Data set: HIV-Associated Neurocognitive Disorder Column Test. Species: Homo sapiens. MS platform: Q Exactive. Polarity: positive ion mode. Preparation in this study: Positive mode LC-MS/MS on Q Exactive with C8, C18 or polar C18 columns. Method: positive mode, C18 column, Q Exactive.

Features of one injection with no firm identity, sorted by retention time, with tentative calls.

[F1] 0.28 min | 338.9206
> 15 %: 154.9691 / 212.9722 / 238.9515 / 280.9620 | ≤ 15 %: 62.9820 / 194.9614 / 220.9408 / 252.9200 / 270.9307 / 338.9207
Likely inorganic or metal-containing ion.

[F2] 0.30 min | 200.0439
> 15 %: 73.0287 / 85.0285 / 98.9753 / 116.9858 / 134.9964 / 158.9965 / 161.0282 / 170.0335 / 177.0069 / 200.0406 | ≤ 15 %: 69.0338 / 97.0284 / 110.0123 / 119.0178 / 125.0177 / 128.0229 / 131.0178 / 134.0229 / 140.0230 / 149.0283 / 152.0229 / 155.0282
Reads as calcium adduct ion (CaC4H13N2O3Na+).

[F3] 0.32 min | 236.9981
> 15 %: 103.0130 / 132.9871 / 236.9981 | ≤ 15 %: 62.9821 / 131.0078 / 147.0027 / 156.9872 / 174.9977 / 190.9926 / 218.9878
Formula candidates: C8H10ClO4S+, score 0.10.

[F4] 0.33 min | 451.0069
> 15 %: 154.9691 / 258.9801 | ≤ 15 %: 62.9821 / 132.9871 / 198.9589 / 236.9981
Likely inorganic or metal-containing ion.

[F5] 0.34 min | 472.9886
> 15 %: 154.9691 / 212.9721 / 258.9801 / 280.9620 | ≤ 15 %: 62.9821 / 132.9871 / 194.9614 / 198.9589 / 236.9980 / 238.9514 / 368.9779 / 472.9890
Likely inorganic or metal-containing ion.

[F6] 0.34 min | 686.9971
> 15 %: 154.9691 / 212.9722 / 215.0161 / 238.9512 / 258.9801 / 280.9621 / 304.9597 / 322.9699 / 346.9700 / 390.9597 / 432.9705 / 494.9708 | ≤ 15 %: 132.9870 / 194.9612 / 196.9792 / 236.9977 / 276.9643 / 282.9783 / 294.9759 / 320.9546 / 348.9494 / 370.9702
Likely inorganic or metal-containing ion.

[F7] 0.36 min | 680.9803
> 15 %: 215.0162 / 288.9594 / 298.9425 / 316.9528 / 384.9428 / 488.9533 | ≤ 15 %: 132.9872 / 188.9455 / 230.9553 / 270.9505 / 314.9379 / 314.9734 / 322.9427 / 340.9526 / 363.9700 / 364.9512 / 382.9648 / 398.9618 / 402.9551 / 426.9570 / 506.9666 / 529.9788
Likely inorganic or metal-containing ion.

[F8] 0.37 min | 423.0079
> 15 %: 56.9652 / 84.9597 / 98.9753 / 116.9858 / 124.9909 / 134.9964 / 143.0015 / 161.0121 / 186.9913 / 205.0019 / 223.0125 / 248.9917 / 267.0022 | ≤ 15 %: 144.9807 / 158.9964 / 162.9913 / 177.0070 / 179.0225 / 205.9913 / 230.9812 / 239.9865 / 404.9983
Likely metal adduct ion.

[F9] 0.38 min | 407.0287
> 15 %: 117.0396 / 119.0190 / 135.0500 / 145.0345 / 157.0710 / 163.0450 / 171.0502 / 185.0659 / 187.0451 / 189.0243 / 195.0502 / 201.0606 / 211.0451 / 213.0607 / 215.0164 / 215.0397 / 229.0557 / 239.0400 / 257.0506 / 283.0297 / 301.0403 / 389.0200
No confident match or formula.

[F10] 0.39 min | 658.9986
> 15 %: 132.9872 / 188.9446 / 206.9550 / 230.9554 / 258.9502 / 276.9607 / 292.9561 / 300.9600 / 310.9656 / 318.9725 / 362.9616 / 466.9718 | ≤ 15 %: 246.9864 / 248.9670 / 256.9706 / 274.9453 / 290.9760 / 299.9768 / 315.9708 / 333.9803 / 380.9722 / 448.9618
Likely inorganic or metal-containing ion.

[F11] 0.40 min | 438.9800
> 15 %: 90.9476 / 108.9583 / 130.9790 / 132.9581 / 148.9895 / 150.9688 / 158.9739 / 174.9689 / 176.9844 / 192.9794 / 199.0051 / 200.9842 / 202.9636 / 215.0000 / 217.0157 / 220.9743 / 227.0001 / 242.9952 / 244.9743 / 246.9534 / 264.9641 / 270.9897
Likely inorganic or metal-containing ion.

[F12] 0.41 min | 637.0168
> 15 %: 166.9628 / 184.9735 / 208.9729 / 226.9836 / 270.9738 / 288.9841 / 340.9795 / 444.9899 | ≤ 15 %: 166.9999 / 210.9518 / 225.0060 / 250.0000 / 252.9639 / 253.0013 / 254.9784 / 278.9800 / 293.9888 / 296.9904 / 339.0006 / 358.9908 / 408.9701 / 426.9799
Likely inorganic or metal-containing ion.

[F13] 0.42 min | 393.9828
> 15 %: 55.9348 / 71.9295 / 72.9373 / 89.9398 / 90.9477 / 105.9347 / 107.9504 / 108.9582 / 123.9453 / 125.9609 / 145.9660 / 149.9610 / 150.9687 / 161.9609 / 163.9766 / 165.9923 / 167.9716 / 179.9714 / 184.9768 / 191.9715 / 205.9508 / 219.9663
Likely inorganic or metal-containing ion.

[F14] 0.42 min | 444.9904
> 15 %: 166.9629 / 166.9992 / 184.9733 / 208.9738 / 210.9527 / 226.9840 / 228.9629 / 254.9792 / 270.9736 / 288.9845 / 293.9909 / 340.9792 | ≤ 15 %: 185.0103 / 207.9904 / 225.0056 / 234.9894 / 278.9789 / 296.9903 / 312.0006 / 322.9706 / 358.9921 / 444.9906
Likely inorganic or metal-containing ion.

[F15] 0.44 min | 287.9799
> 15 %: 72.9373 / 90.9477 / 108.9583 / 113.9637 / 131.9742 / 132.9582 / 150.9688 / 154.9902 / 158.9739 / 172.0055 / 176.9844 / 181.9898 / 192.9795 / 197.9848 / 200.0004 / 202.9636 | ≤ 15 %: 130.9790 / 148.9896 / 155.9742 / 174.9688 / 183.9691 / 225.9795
Likely inorganic or metal-containing ion.

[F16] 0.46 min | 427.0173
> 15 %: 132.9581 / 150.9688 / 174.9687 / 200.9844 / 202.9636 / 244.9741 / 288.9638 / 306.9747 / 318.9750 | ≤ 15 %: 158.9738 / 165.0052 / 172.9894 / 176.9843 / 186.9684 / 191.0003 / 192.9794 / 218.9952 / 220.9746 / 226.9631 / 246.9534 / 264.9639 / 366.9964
Likely inorganic or metal-containing ion.

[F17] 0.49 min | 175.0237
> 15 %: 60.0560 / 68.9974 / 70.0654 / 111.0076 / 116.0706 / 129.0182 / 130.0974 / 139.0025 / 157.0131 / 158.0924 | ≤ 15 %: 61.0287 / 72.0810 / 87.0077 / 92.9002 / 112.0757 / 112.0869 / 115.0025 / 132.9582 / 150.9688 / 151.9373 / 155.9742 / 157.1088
Neutral losses: H2O to 157.0131, 2 H2O to 139.0025, CH2O2 to 129.0182, CH2O2 + H2O to 111.0076. Low-mass fragments fit 157.0131 C6H5O5+, 129.0182 C5H5O4+, 115.0025 C4H3O4+, 111.0076 C5H3O3+, 87.0077 C3H3O3+.

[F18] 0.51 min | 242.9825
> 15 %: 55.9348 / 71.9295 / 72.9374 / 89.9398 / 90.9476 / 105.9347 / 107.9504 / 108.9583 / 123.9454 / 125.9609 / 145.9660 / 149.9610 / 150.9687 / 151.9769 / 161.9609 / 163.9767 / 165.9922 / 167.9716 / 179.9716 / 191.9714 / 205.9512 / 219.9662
Likely inorganic or metal-containing ion.

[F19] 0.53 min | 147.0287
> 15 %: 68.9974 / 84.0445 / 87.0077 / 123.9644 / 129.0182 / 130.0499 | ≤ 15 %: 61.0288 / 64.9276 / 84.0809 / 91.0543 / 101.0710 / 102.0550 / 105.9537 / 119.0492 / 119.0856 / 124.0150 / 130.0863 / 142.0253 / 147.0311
Neutral losses: H2O to 129.0182, C2H4O2 to 87.0077. Low-mass fragments fit 129.0182 C5H5O4+, 87.0077 C3H3O3+, 84.0445 C4H6NO+.

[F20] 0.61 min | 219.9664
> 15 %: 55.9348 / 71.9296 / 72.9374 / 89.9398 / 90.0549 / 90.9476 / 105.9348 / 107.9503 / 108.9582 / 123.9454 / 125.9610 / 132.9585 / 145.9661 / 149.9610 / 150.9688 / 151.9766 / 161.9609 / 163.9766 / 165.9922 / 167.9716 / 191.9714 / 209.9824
Likely inorganic or metal-containing ion.

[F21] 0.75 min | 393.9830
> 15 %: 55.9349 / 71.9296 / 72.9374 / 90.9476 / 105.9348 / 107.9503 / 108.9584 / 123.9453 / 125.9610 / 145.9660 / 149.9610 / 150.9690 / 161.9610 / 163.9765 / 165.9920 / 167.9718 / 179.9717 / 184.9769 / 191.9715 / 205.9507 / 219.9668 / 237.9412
Likely inorganic or metal-containing ion.

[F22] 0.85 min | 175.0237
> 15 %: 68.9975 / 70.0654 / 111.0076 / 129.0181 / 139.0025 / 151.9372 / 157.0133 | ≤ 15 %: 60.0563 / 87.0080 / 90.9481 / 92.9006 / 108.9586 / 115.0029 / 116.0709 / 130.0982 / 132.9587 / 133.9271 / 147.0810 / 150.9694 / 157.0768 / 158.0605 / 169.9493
Neutral losses: H2O to 157.0133, 2 H2O to 139.0025, CH2O2 to 129.0181, CH2O2 + H2O to 111.0076. Low-mass fragments fit 157.0133 C6H5O5+, 129.0181 C5H5O4+, 115.0029 C4H3O4+, 111.0076 C5H3O3+, 87.0080 C3H3O3+.
